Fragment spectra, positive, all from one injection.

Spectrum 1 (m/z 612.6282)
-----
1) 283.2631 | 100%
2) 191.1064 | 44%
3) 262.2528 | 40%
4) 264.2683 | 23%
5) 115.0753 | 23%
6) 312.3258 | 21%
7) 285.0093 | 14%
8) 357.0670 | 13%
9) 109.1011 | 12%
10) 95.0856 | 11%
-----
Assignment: Fragments with one fitting formula: 109.1011 C8H13+, 95.0856 C7H11+. Candidate ion formulas, none certain: C39H82NO3+, score 0.23. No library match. Eluted at 64.8 min.

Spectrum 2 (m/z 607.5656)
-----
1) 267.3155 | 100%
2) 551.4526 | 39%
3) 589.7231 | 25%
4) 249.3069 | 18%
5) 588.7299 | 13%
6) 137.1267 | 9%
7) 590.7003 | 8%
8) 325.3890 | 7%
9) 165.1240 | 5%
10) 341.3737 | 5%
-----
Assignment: The ion is C39H75O4+. A better scan would help confirm this. Eluted at 64.9 min.

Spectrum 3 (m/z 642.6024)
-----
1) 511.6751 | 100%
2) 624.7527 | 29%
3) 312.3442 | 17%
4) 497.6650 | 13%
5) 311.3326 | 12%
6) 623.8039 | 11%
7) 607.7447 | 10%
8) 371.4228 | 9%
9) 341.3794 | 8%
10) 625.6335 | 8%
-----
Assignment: Tentative composition C39H80NO5+. Eluted at 64.9 min.

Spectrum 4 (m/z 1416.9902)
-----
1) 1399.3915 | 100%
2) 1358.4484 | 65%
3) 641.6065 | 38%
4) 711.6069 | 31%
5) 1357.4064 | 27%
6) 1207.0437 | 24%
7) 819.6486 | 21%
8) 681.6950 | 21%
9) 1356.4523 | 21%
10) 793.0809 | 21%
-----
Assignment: Tentative composition C77H144NO17P2+. Much of the strong signal is not assigned to this ion. Eluted at 64.9 min.

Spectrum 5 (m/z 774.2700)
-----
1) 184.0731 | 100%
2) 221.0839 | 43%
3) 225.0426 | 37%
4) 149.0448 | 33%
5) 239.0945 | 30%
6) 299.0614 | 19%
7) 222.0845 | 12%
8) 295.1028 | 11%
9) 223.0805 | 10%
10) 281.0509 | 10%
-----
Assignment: Likely siloxane background ion. Eluted at 64.9 min.

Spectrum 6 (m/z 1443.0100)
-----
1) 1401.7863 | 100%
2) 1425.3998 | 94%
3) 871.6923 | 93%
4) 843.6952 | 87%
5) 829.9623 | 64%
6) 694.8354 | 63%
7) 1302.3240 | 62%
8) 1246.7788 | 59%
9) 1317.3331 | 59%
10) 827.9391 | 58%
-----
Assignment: Tentative composition C79H146NO17P2+. A better scan would help confirm this. Much of the strong signal is not assigned to this ion. Eluted at 65.0 min.

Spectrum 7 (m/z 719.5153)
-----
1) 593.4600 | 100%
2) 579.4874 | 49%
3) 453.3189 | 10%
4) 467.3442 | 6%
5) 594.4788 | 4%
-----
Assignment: Tentative composition C46H72O4P+. A better scan would help confirm this. Eluted at 65.1 min.

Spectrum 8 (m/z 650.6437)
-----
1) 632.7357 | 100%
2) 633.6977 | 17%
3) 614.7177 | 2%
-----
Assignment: The ion is C42H84NO3+. A better scan would help confirm this. Eluted at 65.2 min.

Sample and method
Species: Homo sapiens
Acquired on: LTQ Orbitrap Velos
Study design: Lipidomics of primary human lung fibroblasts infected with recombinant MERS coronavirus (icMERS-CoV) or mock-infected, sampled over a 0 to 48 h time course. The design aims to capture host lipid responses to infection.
Run details: time: 36 h; method: lipidomics LC-MS/MS, HSST3 column, positive mode; material: primary lung fibroblasts; treatment: mock infection (control)
Study: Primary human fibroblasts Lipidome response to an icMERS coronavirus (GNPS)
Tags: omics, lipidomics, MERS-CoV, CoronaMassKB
